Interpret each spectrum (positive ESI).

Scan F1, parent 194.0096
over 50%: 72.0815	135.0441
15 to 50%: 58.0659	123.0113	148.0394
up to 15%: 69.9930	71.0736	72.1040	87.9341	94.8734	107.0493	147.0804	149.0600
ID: Unknown. tR 606 s. CE 35.

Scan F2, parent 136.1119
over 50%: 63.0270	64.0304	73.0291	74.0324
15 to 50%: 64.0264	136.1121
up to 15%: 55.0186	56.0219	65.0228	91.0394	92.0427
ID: Best ion formula, uncertain: C9H14N+. Some main peaks are unassigned, so the spectrum may be mixed. The spectrum may be mixed. tR 612 s. CE 35.

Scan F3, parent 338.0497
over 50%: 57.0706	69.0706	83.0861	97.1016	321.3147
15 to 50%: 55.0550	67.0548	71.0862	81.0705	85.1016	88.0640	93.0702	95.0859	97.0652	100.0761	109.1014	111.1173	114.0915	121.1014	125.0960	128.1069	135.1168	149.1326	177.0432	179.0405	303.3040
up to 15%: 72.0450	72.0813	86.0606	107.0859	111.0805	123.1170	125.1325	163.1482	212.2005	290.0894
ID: Fragments with one fitting formula: 135.1168 C10H15+, 128.1069 C7H14NO+, 125.1325 C9H17+, 125.0960 C8H13O+, 123.1170 C9H15+, 121.1014 C9H13+, 114.0915 C6H12NO+, 111.1173 C8H15+, 111.0805 C7H11O+, 109.1014 C8H13+, 107.0859 C8H11+, 100.0761 C5H10NO+, 97.1016 C7H13+, 97.0652 C6H9O+, 95.0859 C7H11+, 93.0702 C7H9+, 86.0606 C4H8NO+, 85.1016 C6H13+, 83.0861 C6H11+, 81.0705 C6H9+, 72.0813 C4H10N+, 72.0450 C3H6NO+, 71.0862 C5H11+, 67.0548 C5H7+. tR 615 s. CE 35.

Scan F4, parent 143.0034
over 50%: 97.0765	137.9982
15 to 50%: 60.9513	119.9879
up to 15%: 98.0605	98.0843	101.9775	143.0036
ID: No confident match or formula. The spectrum may be mixed. tR 615 s. CE 35.

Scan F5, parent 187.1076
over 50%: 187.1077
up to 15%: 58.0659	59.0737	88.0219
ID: Likely formula C8H15N2O3 ([M]+, ion C8H15N2O3+). (p = 0.75). tR 618 s. CE 35.
Possible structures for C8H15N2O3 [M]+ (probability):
- C[N+](C)(C)N1C(=O)CCC1C(=O)O (in silico) (16%)
- other (84%)
Annotated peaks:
- m/z 58.0659 C3H8N+
- m/z 187.1077 precursor

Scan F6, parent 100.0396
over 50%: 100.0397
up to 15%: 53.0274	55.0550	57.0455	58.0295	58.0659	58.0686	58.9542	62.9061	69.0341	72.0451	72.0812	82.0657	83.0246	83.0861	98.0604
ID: Ion formula C4H6NO2+; adduct and structure open. Possibly formed in the source. tR 619 s. CE 35.

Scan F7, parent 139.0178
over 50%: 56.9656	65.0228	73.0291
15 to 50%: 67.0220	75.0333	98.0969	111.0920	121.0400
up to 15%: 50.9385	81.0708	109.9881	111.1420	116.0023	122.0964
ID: Reads as inorganic or metal-containing ion. This scan alone may not settle the call. (p = 0.78). tR 620 s. CE 35.

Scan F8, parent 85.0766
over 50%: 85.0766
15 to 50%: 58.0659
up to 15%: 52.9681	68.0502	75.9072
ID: Likely formula C4H8N2 ([M+H]+, ion C4H9N2+). (p = 0.72). tR 621 s. CE 35.
Annotated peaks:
- m/z 58.0659 C3H8N+
- m/z 68.0502 C4H6N+
- m/z 85.0766 precursor

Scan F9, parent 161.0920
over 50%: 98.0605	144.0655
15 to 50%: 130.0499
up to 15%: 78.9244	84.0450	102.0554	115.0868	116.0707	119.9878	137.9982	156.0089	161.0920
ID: [M+H]+ of C6H12N2O3; best candidate, uncertain: 5-amino-2-(methylamino)-5-oxopentanoic acid, CNC(CCC(N)=O)C(=O)O. Likely class: Carboxylic acids and derivatives. (p = 0.68). tR 622 s. CE 35.
Possible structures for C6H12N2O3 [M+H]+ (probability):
- 5-amino-2-(methylamino)-5-oxopentanoic acid, CNC(CCC(N)=O)C(=O)O (68%)
- other (32%)
Annotated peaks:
- m/z 84.0450 C4H6NO+
- m/z 98.0605 C5H8NO+
- m/z 115.0868 C5H11N2O+
- m/z 130.0499 C5H8NO3+
- m/z 144.0655 C6H10NO3+
- m/z 161.0920 precursor

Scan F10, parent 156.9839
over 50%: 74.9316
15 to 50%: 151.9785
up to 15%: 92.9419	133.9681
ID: Reads as inorganic or metal-containing ion. (p = 0.80). tR 623 s. CE 35.

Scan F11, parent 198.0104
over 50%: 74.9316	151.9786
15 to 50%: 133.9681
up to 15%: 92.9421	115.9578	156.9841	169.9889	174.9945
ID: Reads as inorganic or metal-containing ion. (p = 0.80). tR 623 s. CE 35.

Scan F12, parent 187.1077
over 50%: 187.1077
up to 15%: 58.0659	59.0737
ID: Likely formula C8H15N2O3 ([M]+, ion C8H15N2O3+). (p = 0.84). tR 629 s. CE 35.
Possible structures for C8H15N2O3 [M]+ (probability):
- C[N+](C)(C)N1C(=O)CCC1C(=O)O (in silico) (17%)
- other (83%)
Annotated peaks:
- m/z 58.0659 C3H8N+
- m/z 187.1077 precursor

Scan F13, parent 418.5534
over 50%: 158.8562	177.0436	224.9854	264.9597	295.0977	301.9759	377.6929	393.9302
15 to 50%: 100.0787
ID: Reads as inorganic or metal-containing ion. (p = 0.65). tR 629 s. CE 35.

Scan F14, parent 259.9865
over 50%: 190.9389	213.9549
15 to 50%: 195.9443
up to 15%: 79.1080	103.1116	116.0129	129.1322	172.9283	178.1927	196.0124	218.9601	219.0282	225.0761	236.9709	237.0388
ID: Reads as inorganic or metal-containing ion. (p = 0.80). tR 631 s. CE 35.

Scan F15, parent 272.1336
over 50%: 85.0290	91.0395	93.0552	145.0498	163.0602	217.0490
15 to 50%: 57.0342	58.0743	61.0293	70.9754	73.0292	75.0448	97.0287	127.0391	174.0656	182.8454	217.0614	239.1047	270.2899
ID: [M+NH4]+ of C9H18O8; a weak lead is 2-(alpha-galactosyl)glycerol, OCC(CO)OC1OC(CO)C(O)C(O)C1O or something close to it. Likely class: Glycerolipids. (p = 0.58). tR 632 s. CE 35.
Possible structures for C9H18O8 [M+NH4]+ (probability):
- 2-(alpha-galactosyl)glycerol, OCC(CO)OC1OC(CO)C(O)C(O)C1O (58%)
- OCC(O)COC1OC(CO)C(O)C(O)C1O (19%)
- other (23%)
Annotated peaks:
- m/z 57.0342 C3H5O+
- m/z 61.0293 C2H5O2+
- m/z 73.0292 C3H5O2+
- m/z 75.0448 C3H7O2+
- m/z 85.0290 C4H5O2+
- m/z 91.0395 C3H7O3+
- m/z 93.0552 C3H9O3+
- m/z 97.0287 C5H5O2+
- m/z 127.0391 C6H7O3+
- m/z 145.0498 C6H9O4+
- m/z 163.0602 C6H11O5+

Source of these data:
Instrument: Q Exactive
Material: marine particulate matter on filter
Treatment: 13C7,15N-labelled homarine
Setting: Puget Sound seawater, 8 m depth, summer
Dose: 90 nM
Latitude and longitude as deposited: 48.15 N, 123.01 W
Time: 0 hours
Method: HILIC positive mode DDA
Title: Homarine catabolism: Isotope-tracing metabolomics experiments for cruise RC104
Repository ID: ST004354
